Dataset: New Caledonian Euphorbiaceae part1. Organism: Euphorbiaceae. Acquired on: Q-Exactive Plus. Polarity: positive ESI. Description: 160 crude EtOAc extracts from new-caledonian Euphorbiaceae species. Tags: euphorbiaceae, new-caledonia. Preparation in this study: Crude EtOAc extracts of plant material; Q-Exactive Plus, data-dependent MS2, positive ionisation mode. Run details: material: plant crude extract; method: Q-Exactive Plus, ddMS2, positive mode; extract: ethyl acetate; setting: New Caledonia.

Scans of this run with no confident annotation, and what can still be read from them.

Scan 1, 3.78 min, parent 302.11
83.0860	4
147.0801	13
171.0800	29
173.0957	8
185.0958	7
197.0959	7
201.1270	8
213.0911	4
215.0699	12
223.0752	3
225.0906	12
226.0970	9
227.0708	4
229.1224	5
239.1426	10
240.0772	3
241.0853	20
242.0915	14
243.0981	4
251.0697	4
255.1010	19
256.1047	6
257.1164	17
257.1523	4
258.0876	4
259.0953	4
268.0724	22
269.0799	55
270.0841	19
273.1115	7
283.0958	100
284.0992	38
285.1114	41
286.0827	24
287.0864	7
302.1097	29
Ion formula probably C17H17O5+. The selected precursor is its M+1 isotope peak.

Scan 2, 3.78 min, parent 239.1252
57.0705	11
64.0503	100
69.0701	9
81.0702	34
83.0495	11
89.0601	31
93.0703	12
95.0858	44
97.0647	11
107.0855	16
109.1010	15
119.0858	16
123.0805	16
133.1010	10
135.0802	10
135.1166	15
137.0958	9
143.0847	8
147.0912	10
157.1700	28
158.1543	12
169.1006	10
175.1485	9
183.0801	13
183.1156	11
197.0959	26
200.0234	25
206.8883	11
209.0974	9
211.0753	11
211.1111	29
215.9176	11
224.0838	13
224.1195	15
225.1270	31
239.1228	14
By mass alone: 147.0912 C9H11N2+, 109.1010 C8H13+, 95.0858 C7H11+, 89.0601 C4H9O2+, 83.0495 C5H7O+, 81.0702 C6H9+, 69.0701 C5H9+, 57.0705 C4H9+. Commonly read as 89.0601 (polyethylene glycol unit), though other structures fit. No confident formula. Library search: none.

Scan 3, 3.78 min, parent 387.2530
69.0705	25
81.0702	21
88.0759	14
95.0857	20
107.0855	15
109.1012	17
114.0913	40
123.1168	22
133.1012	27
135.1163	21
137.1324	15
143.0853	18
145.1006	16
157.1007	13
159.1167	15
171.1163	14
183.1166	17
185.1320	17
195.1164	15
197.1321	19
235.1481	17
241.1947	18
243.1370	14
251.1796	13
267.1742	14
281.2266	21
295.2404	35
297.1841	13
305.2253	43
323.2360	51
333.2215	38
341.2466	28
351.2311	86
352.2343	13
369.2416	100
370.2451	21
By mass alone: 171.1163 C13H15+, 159.1167 C12H15+, 157.1007 C12H13+, 145.1006 C11H13+, 143.0853 C11H11+, 137.1324 C10H17+, 135.1163 C10H15+, 133.1012 C10H13+, 123.1168 C9H15+, 109.1012 C8H13+, 107.0855 C8H11+, 95.0857 C7H11+, 88.0759 C4H10NO+, 81.0702 C6H9+, 69.0705 C5H9+. No confident formula. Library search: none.

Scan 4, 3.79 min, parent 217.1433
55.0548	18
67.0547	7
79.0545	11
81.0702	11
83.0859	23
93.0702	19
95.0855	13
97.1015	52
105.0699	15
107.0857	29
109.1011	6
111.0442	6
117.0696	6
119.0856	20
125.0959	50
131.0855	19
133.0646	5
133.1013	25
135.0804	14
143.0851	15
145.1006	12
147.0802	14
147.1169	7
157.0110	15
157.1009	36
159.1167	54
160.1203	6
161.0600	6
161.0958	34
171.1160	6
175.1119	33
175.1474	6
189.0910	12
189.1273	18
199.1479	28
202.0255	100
By mass alone: 109.1011 C8H13+, 97.1015 C7H13+, 95.0855 C7H11+, 83.0859 C6H11+, 81.0702 C6H9+, 67.0547 C5H7+, 55.0548 C4H7+. No confident formula. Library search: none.

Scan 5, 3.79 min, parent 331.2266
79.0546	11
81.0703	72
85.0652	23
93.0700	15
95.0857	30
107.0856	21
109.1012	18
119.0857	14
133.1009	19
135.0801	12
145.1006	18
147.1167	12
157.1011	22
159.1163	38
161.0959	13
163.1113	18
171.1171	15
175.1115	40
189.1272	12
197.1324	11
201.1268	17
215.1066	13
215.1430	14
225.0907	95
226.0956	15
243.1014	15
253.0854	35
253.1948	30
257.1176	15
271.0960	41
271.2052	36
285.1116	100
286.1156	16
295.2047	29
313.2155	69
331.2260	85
By mass alone: 171.1171 C13H15+, 159.1163 C12H15+, 157.1011 C12H13+, 147.1167 C11H15+, 145.1006 C11H13+, 133.1009 C10H13+, 119.0857 C9H11+, 109.1012 C8H13+, 107.0856 C8H11+, 95.0857 C7H11+, 93.0700 C7H9+, 85.0652 C5H9O+, 81.0703 C6H9+, 79.0546 C6H7+. No confident formula. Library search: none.

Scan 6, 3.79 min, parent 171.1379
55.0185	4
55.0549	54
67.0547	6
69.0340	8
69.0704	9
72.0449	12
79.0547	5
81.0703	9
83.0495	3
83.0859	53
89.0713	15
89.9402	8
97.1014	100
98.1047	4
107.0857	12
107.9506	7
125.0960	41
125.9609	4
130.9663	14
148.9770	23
By mass alone: 97.1014 C7H13+, 83.0859 C6H11+, 81.0703 C6H9+, 69.0704 C5H9+, 69.0340 C4H5O+, 67.0547 C5H7+, 55.0549 C4H7+. No confident formula. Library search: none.

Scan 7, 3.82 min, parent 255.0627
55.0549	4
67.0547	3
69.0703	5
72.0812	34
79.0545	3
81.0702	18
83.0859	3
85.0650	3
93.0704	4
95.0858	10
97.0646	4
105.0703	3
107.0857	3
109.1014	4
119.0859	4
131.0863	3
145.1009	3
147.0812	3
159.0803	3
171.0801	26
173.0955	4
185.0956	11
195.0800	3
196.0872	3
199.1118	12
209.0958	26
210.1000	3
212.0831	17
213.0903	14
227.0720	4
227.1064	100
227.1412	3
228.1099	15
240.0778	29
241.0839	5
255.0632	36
By mass alone: 95.0858 C7H11+, 81.0702 C6H9+, 72.0812 C4H10N+. No confident formula. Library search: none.

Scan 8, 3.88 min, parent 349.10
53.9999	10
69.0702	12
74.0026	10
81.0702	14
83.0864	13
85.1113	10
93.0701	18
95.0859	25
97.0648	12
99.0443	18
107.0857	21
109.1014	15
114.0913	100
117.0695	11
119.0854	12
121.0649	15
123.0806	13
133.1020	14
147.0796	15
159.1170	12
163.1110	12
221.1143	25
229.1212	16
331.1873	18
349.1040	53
By mass alone: 133.1020 C10H13+, 119.0854 C9H11+, 117.0695 C9H9+, 109.1014 C8H13+, 107.0857 C8H11+, 95.0859 C7H11+, 93.0701 C7H9+, 83.0864 C6H11+, 81.0702 C6H9+, 69.0702 C5H9+. No confident formula. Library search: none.

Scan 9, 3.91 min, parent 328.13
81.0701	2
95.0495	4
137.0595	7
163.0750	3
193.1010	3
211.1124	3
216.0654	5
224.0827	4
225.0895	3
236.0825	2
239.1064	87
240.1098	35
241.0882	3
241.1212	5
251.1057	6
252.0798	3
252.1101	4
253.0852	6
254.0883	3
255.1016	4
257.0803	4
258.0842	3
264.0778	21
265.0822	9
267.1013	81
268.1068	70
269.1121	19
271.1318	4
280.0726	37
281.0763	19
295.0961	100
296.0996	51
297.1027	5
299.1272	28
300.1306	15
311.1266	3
No confident formula. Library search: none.

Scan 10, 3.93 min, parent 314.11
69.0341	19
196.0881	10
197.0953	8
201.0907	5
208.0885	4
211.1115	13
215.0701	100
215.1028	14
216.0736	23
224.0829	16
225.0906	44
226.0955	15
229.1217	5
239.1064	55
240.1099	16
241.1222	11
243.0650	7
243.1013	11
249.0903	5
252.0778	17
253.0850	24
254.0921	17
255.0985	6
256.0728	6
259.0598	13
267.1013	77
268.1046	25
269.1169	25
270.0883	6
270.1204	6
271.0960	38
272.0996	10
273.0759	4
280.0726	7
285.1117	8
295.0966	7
Ion C18H17O5+, likely [M+H]+ of C18H16O5; structure open. The selected precursor is its M+1 isotope peak.

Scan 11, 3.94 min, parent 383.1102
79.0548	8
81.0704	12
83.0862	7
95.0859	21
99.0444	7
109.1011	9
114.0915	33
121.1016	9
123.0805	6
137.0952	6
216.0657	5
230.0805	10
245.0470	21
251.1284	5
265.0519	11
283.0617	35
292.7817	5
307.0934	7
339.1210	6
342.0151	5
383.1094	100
By mass alone: 121.1016 C9H13+, 109.1011 C8H13+, 99.0444 C5H7O2+, 95.0859 C7H11+, 83.0862 C6H11+, 81.0704 C6H9+, 79.0548 C6H7+. No confident formula. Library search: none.

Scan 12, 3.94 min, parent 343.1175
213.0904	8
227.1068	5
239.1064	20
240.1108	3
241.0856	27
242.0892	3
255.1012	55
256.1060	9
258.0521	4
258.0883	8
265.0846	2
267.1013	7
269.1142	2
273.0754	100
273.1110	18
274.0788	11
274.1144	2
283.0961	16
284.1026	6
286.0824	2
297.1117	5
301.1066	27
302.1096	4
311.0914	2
No confident formula. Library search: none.

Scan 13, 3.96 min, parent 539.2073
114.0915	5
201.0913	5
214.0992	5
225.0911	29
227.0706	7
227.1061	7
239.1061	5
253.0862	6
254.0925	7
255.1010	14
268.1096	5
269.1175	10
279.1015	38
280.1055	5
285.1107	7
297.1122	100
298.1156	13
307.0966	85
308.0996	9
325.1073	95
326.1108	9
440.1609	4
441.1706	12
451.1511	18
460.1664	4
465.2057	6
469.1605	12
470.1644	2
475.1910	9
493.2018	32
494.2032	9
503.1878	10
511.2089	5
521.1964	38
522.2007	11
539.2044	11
No confident formula. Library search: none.

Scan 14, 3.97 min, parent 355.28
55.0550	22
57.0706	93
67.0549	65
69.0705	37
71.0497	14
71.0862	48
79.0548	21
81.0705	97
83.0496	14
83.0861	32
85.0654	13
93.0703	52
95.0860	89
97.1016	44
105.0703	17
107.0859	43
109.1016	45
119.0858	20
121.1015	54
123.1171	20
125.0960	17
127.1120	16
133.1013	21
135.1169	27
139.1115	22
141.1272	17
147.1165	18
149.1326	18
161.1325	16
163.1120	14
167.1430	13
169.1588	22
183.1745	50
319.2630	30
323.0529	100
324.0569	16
By mass alone: 149.1326 C11H17+, 147.1165 C11H15+, 135.1169 C10H15+, 133.1013 C10H13+, 123.1171 C9H15+, 121.1015 C9H13+, 119.0858 C9H11+, 109.1016 C8H13+, 107.0859 C8H11+, 105.0703 C8H9+, 97.1016 C7H13+, 95.0860 C7H11+, 93.0703 C7H9+, 85.0654 C5H9O+, 83.0861 C6H11+, 83.0496 C5H7O+, 81.0705 C6H9+, 79.0548 C6H7+, 71.0862 C5H11+, 71.0497 C4H7O+, 69.0705 C5H9+, 67.0549 C5H7+, 57.0706 C4H9+, 55.0550 C4H7+. No confident formula. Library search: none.

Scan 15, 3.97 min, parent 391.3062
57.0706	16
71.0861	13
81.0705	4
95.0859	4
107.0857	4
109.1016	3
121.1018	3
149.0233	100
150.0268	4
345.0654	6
By mass alone: 71.0861 C5H11+, 57.0706 C4H9+. No confident formula. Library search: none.

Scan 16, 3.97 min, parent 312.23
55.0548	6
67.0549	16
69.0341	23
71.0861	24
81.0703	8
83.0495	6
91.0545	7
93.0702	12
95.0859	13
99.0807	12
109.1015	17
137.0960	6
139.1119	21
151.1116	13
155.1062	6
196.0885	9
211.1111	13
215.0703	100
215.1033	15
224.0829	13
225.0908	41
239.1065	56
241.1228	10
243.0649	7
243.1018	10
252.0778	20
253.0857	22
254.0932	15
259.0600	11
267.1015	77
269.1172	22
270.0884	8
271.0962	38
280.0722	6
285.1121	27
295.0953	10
By mass alone: 109.1015 C8H13+, 95.0859 C7H11+, 93.0702 C7H9+, 91.0545 C7H7+, 83.0495 C5H7O+, 81.0703 C6H9+, 71.0861 C5H11+, 69.0341 C4H5O+, 67.0549 C5H7+, 55.0548 C4H7+. No confident formula. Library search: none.
